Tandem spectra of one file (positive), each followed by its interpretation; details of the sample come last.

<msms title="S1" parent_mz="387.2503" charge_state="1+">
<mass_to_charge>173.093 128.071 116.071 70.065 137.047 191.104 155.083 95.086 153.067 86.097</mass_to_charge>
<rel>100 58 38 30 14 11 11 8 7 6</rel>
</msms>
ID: Fragments with one fitting formula: 95.086 C7H11+, 86.097 C5H12N+, 70.065 C4H8N+. Possible markers: 70.065 (proline immonium). Formula: undetermined. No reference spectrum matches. tR 392 s.

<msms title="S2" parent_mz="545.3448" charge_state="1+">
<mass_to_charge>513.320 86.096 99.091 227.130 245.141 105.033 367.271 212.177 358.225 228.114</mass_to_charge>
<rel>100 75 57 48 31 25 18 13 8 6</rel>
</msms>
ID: Fragments with one fitting formula: 99.091 C5H11N2+, 86.096 C5H12N+. Possible markers: 86.096 (leucine or isoleucine immonium). Formula: undetermined. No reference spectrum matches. tR 395 s.

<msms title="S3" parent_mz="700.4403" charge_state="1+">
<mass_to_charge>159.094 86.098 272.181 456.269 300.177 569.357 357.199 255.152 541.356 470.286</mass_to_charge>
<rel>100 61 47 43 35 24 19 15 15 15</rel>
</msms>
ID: Best ion formula, uncertain: C36H58N7O7+. tR 399 s.

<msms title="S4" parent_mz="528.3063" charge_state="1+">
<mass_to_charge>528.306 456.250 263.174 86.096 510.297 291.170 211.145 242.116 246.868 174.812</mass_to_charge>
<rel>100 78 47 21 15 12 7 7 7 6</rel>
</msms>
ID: Formula candidates: C25H48NNaO7P+, score 0.88; C29H42N3O6+, score 0.09. If right, neutral C25H48NO7P, [M+Na]+. Assuming C25H48NNaO7P+: fragments: 510.297 C25H46NNaO6P+, 291.170 C12H29NaO4P+, 86.096 C5H12N+. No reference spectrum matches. tR 400 s.

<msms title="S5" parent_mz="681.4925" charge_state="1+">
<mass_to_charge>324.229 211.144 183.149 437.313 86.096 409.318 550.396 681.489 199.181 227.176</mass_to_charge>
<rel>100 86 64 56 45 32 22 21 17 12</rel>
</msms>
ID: Fragments with one fitting formula: 86.096 C5H12N+. Possible markers: 86.096 (leucine or isoleucine immonium). Formula: undetermined. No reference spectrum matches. tR 403 s.

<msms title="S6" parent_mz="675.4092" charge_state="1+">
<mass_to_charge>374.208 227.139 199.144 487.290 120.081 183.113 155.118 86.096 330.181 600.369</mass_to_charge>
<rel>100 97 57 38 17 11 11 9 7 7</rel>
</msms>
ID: Fragments with one fitting formula: 155.118 C8H15N2O+, 120.081 C8H10N+, 86.096 C5H12N+. Possible markers: 120.081 (phenylalanine immonium). Formula: undetermined. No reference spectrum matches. tR 403 s.

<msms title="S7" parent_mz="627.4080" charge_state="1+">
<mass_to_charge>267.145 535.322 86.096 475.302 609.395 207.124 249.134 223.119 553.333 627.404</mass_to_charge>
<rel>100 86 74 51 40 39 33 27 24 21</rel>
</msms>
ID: Losses from the precursor: H2O to 609.395. Fragments with one fitting formula: 86.096 C5H12N+. Possible markers: 86.096 (leucine or isoleucine immonium). Formula: undetermined. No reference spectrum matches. tR 406 s.

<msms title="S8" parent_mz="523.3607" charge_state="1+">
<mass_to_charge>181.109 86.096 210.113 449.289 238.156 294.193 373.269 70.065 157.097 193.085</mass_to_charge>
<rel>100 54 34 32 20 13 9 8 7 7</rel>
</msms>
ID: Fragments with one fitting formula: 157.097 C7H13N2O2+, 86.096 C5H12N+, 70.065 C4H8N+. Possible markers: 86.096 (leucine or isoleucine immonium). Formula candidates: C26H47N6O5+, score 0.11. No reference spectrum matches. tR 407 s.

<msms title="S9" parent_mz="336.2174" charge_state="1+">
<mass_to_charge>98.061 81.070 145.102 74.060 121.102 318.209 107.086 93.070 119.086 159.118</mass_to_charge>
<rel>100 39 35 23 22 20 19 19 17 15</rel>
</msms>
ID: Likely formula C19H29NO4 ([M+H]+, ion C19H30NO4+). tR 409 s.
Fragment ions: m/z 74.060 C3H8NO+; m/z 81.070 C6H9+; m/z 93.070 C7H9+; m/z 98.061 C5H8NO+; m/z 107.086 C8H11+; m/z 119.086 C9H11+; m/z 121.102 C9H13+; m/z 159.118 C12H15+

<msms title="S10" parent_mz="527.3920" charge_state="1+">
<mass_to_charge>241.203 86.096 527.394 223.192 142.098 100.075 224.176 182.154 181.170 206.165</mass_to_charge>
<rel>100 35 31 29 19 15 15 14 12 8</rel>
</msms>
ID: Fragments with one fitting formula: 142.098 C6H12N3O+, 86.096 C5H12N+. Possible markers: 86.096 (leucine or isoleucine immonium). Formula candidates: C26H51N6O5+, score 0.11. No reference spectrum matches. tR 410 s.

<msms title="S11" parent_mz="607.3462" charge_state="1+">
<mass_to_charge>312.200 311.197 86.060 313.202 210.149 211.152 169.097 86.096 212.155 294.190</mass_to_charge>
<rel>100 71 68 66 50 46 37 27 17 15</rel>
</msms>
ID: Fragments with one fitting formula: 169.097 C8H13N2O2+, 86.096 C5H12N+, 86.060 C4H8NO+. Possible markers: 86.096 (leucine or isoleucine immonium). Formula: undetermined. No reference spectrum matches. tR 413 s.

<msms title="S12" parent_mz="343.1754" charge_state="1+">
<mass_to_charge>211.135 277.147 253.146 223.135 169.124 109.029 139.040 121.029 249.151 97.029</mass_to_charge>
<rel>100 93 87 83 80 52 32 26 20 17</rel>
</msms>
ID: Fragments with one fitting formula: 109.029 C6H5O2+, 97.029 C5H5O2+. Formula: undetermined. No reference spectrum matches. tR 414 s.

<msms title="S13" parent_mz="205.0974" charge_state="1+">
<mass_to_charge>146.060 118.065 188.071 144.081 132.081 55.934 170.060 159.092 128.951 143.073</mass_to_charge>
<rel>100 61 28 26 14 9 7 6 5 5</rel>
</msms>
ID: Likely formula C11H12N2O2 ([M+H]+, ion C11H13N2O2+). Class: Indoles and derivatives. tR 417 s.
Chance of each structure for C11H12N2O2 [M+H]+: Tryptophan, NC(Cc1c[nH]c2ccccc12)C(=O)O (30%); none of these (70%)
Fragment ions: m/z 118.065 C8H8N+ (C3H5NO2 lost); m/z 132.081 C9H10N+ (C2H3NO2 lost); m/z 144.081 C10H10N+ (CH3NO2 lost); m/z 146.060 C9H8NO+ (C2H5NO lost); m/z 159.092 C10H11N2+ (CH2O2 lost); m/z 170.060 C11H8NO+ (H2O + NH3 lost); m/z 188.071 C11H10NO2+ (NH3 lost)

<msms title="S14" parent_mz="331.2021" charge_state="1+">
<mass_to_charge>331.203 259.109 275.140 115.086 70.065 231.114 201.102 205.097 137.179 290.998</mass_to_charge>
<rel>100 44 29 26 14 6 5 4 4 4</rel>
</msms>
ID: Best ion formula, uncertain: C19H27N2O3+. tR 419 s.
Fragment ions: m/z 70.065 C4H8N+; m/z 115.086 C5H11N2O+; m/z 201.102 C12H13N2O+; m/z 205.097 C11H13N2O2+; m/z 259.109 C14H15N2O3+ (C5H12 lost); m/z 275.140 C15H19N2O3+ (C4H8 lost); m/z 331.203 precursor

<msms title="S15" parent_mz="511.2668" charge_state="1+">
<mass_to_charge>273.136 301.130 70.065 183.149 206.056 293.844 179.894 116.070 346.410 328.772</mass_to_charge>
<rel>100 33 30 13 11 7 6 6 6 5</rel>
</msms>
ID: Fragments with one fitting formula: 116.070 C5H10NO2+, 70.065 C4H8N+. Possible markers: 70.065 (proline immonium). Formula: undetermined. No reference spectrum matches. tR 422 s.

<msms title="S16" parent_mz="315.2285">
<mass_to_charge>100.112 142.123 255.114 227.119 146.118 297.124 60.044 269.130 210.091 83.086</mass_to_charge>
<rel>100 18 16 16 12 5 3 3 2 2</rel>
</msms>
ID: Likely formula C16H30N2O4 ([M+H]+, ion C16H31N2O4+). tR 423 s.
Fragment ions: m/z 100.112 C6H14N+; m/z 142.123 C8H16NO+; m/z 146.118 C7H16NO2+

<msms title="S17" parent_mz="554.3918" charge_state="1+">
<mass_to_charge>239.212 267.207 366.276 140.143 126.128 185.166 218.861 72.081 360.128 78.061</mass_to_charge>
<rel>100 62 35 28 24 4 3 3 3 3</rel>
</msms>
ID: Fragments with one fitting formula: 140.143 C9H18N+, 126.128 C8H16N+. Formula: undetermined. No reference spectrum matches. tR 424 s.

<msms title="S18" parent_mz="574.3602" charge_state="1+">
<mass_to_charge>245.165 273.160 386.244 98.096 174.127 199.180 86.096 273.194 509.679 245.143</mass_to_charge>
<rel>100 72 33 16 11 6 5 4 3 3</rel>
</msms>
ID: Likely formula C15H22N2O3 ([2M+NH4]+, ion C30H48N5O6+). Class: Carboxylic acids and derivatives. Another ion of the same compound would help confirm this. tR 426 s.
Fragment ions: m/z 86.096 C5H12N+; m/z 98.096 C6H12N+; m/z 174.127 C12H16N+; m/z 199.180 C11H23N2O+; m/z 245.165 C15H21N2O+; m/z 273.160 C16H21N2O2+; m/z 386.244 C22H32N3O3+

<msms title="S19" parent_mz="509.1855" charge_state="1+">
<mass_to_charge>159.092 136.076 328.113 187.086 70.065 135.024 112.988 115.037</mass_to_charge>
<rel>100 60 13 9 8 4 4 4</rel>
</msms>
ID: Fragments with one fitting formula: 159.092 C10H11N2+, 136.076 C8H10NO+, 70.065 C4H8N+. Possible markers: 159.092 (tryptophan immonium), 136.076 (tyrosine immonium). Formula: undetermined. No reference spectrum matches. tR 426 s.

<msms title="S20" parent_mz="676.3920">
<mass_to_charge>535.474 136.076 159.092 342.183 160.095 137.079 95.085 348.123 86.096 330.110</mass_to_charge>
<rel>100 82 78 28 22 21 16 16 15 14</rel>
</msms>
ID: Fragments with one fitting formula: 159.092 C10H11N2+, 136.076 C8H10NO+, 95.085 C7H11+, 86.096 C5H12N+. Possible markers: 159.092 (tryptophan immonium), 136.076 (tyrosine immonium). Formula: undetermined. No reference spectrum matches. tR 427 s.

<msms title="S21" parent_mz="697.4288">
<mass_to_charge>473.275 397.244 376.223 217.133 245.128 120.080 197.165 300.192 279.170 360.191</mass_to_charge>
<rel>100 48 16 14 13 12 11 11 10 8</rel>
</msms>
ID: Likely formula C37H56N6O7 ([M+H]+, ion C37H57N6O7+). Class: Polypeptides. tR 427 s.
Fragment ions: m/z 120.080 C8H10N+; m/z 197.165 C11H21N2O+; m/z 217.133 C13H17N2O+; m/z 245.128 C14H17N2O2+; m/z 279.170 C15H23N2O3+; m/z 300.192 C14H26N3O4+; m/z 360.191 C19H26N3O4+; m/z 376.223 C20H30N3O4+; m/z 397.244 C19H33N4O5+; m/z 473.275 C25H37N4O5+

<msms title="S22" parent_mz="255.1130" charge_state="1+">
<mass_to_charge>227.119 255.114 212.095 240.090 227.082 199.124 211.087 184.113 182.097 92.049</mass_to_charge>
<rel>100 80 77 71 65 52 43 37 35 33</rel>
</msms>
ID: Likely formula C15H14N2O2 ([M+H]+, ion C15H15N2O2+). tR 428 s.
Fragment ions: m/z 92.049 C6H6N+; m/z 182.097 C13H12N+ (C2H3NO2 lost); m/z 184.113 C13H14N+ (C2HNO2 lost); m/z 199.124 C13H15N2+ (C2O2 lost); m/z 211.087 C13H11N2O+ (C2H4O lost); m/z 212.095 C13H12N2O+•; m/z 227.082 C13H11N2O2+ (C2H4 lost); m/z 255.114 precursor

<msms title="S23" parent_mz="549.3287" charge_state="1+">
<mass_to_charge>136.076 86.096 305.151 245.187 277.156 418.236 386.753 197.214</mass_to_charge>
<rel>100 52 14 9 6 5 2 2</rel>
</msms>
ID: Fragments with one fitting formula: 136.076 C8H10NO+, 86.096 C5H12N+. Possible markers: 136.076 (tyrosine immonium), 86.096 (leucine or isoleucine immonium). Formula candidates: C26H50N2O8P+, score 0.10. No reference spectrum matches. tR 432 s.

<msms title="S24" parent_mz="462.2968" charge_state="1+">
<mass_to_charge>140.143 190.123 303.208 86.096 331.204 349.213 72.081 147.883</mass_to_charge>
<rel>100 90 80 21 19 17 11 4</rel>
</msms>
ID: Formula candidates: C25H40N3O5+, score 0.58; C21H46NNaO6P+, score 0.29; C23H45NO6P+, score 0.12. If right, neutral C25H39N3O5, [M+H]+. Assuming C25H40N3O5+: assigned ions: 349.213 C19H29N2O4+, 303.208 C18H27N2O2+, 190.123 C12H16NO+, 140.143 C9H18N+, 86.096 C5H12N+, 72.081 C4H10N+. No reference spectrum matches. tR 433 s.

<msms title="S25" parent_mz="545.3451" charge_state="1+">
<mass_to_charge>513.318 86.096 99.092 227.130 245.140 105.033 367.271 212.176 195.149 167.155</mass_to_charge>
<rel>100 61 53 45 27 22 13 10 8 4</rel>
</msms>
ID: Losses from the precursor: CH4O to 513.318. Fragments with one fitting formula: 99.092 C5H11N2+, 86.096 C5H12N+. Possible markers: 86.096 (leucine or isoleucine immonium). Formula candidates: C28H45N6O5+, score 0.09. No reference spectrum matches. tR 434 s.

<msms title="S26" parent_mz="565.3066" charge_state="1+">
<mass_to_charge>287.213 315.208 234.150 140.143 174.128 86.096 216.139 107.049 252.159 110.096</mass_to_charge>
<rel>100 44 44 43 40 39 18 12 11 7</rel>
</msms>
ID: Fragments with one fitting formula: 174.128 C12H16N+, 140.143 C9H18N+, 110.096 C7H12N+, 107.049 C7H7O+, 86.096 C5H12N+. Possible markers: 86.096 (leucine or isoleucine immonium). Formula candidates: C36H41N2O4+, score 0.27; C28H45N4O6S+, score 0.10. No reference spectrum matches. tR 439 s.

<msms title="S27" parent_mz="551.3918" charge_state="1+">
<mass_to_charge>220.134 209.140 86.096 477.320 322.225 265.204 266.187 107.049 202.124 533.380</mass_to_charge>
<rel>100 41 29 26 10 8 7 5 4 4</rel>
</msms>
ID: Fragments with one fitting formula: 86.096 C5H12N+. Possible markers: 86.096 (leucine or isoleucine immonium). Formula: undetermined. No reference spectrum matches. tR 441 s.

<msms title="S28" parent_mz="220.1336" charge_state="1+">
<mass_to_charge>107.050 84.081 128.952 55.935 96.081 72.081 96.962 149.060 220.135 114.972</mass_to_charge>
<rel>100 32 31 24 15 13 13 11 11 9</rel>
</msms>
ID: Best ion formula, uncertain: C13H18NO2+. Possibly formed in the source. tR 442 s.
Fragment ions: m/z 72.081 C4H10N+; m/z 84.081 C5H10N+; m/z 96.081 C6H10N+; m/z 107.050 C7H7O+; m/z 149.060 C9H9O2+ (C4H9N lost); m/z 220.135 precursor

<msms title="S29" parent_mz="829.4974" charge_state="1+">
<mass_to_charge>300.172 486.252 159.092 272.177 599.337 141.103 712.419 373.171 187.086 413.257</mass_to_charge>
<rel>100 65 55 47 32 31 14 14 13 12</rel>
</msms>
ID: Fragments with one fitting formula: 159.092 C10H11N2+, 141.103 C7H13N2O+. Possible markers: 159.092 (tryptophan immonium). Formula: undetermined. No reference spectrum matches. tR 446 s.

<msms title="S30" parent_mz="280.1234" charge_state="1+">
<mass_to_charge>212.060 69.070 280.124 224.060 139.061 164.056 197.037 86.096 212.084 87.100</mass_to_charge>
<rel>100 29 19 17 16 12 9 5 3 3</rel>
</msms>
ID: Best ion formula, uncertain: C12H18N5OS+. tR 447 s.
Fragment ions: m/z 69.070 C5H9+; m/z 86.096 C5H12N+; m/z 139.061 C5H7N4O+; m/z 164.056 C6H6N5O+; m/z 212.060 C7H10N5OS+ (C5H8 lost); m/z 224.060 C8H10N5OS+ (C4H8 lost); m/z 280.124 precursor

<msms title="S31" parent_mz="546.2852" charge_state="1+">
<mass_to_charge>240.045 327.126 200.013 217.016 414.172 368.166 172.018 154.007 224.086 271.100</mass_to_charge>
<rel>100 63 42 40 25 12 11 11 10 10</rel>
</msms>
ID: Formula candidates: C25H44N3O8S+, score 0.23. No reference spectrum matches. tR 449 s.

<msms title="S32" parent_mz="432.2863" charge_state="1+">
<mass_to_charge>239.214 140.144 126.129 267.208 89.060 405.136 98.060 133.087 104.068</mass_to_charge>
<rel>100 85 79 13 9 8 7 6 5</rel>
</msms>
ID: Best ion formula, uncertain: C24H38N3O4+. A better scan would help confirm this. tR 451 s.

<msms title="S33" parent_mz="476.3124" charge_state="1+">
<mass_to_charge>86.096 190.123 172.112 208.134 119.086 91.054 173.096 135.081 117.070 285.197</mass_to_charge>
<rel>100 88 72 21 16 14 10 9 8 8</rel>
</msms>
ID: Formula candidates: C26H42N3O5+, score 0.56; C22H48NNaO6P+, score 0.41. If right, neutral C26H41N3O5, [M+H]+. Assuming C26H42N3O5+: main product ions: 285.197 C18H25N2O+, 208.134 C12H18NO2+, 190.123 C12H16NO+, 173.096 C12H13O+, 172.112 C12H14N+, 135.081 C9H11O+, 119.086 C9H11+, 117.070 C9H9+, 91.054 C7H7+, 86.096 C5H12N+. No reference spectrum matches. tR 452 s.

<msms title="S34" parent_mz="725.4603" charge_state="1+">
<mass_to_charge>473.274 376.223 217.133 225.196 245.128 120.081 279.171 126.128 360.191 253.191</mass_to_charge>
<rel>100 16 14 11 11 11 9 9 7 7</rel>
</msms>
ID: Fragments with one fitting formula: 126.128 C8H16N+, 120.081 C8H10N+. Formula candidates: C38H65N2O11+, score 0.21. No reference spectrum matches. tR 453 s.

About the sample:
Species: Burkholderia
Instrument: Orbitrap ID-X
Preparation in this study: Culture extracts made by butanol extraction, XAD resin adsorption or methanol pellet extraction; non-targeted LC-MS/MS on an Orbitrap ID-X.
Extract: butanol
Medium: M20
Method: Orbitrap ID-X LC-MS/MS
Dataset: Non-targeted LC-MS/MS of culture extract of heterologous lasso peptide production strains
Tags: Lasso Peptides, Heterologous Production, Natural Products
